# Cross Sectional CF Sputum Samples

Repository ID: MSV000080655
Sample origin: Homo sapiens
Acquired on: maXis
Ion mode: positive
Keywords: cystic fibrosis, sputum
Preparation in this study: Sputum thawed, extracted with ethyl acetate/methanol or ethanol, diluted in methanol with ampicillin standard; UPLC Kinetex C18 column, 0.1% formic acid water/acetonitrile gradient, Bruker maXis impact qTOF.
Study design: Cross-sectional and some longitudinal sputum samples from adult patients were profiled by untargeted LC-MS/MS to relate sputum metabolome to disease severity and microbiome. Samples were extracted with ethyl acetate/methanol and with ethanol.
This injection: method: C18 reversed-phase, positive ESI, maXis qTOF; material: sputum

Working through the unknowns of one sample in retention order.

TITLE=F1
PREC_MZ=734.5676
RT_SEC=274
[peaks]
184.0513; 9999
337.0938; 1228
136.0489; 1148
185.0506; 1068
338.0963; 1028
514.9014; 975
181.1137; 934
639.3109; 881
455.2780; 868 <C21H44O8P+>
450.9871; 854
257.0957; 841
374.2479; 841
345.1723; 828
297.1309; 814
437.1811; 814
188.0855; 774
200.1168; 774
303.9514; 774
-> Tentatively the lipid PC 32:0 (C40H80NO8P, [M+H]+).

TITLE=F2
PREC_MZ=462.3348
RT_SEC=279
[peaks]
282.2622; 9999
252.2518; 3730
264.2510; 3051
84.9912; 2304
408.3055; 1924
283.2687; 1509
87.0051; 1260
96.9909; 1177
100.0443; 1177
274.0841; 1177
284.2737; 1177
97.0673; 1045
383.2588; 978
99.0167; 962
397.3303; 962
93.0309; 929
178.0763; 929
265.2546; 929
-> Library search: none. Formula: undetermined. Precursor loses 3 H2O to 408.3055.

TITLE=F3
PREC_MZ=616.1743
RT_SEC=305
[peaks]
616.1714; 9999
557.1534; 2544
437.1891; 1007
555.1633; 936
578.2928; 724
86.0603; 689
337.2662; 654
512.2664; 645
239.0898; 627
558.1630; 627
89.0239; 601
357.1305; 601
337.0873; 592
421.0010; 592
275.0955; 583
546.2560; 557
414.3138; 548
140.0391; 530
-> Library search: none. Formula: undetermined. By mass alone: 89.0239 C3H5O3+, 86.0603 C4H8NO+.

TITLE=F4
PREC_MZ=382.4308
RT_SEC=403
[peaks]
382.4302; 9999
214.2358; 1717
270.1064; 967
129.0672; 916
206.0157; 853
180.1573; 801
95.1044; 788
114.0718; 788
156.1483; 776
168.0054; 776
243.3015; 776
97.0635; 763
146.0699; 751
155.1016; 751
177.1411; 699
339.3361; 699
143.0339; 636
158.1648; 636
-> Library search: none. Formula: undetermined. By mass alone: 158.1648 C8H20N3+, 156.1483 C8H18N3+.

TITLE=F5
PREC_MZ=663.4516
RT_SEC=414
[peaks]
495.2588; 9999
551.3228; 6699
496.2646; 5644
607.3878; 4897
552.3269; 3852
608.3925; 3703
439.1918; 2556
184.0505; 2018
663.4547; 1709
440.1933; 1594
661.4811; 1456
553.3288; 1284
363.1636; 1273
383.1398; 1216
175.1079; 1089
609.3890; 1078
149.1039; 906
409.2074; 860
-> The ion is C42H64O4P+. This scan alone may not settle the call. Some main peaks are unassigned, so the spectrum may be mixed.

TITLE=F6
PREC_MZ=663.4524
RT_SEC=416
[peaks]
551.3268; 9999 <C34H48O4P+ (loss of C8H16)>
495.2621; 9813 <C30H40O4P+ (loss of C12H24)>
439.1979; 6938
607.3868; 4606 <C38H56O4P+ (loss of C4H8)>
496.2665; 4338
552.3270; 3210
663.4538; 2145 <C42H64O4P+ precursor>
553.3299; 1741
184.0504; 1691
608.3923; 1459
383.1304; 1127
128.0393; 857
308.1814; 857
336.1396; 857
195.1284; 833
661.4845; 796
99.0406; 784
173.1307; 784
-> [M+H]+ of C42H63O4P, probably Tris(2,4-di-tert-butylphenyl)phosphate, CC(C)(C)c1ccc(OP(=O)(Oc2ccc(C(C)(C)C)cc2C(C)(C)C)Oc2ccc(C(C)(C)C)cc2C(C)(C)C)c(C(C)(C)C)c1. Likely class: Organic phosphoric acids and derivatives.
Chance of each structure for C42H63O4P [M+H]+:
Tris(2,4-di-tert-butylphenyl)phosphate, CC(C)(C)c1ccc(OP(=O)(Oc2ccc(C(C)(C)C)cc2C(C)(C)C)Oc2ccc(C(C)(C)C)cc2C(C)(C)C)c(C(C)(C)C)c1 0.78
other 0.22

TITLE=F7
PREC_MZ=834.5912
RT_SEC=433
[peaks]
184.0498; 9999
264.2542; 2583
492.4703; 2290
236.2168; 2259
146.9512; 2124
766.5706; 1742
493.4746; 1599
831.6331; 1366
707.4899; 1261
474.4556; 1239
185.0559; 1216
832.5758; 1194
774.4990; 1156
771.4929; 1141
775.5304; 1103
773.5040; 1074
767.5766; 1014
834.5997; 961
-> Tentative composition C44H84NO13+. This spectrum alone may not be enough to confirm it. Some main peaks are unassigned, so the spectrum may be mixed.
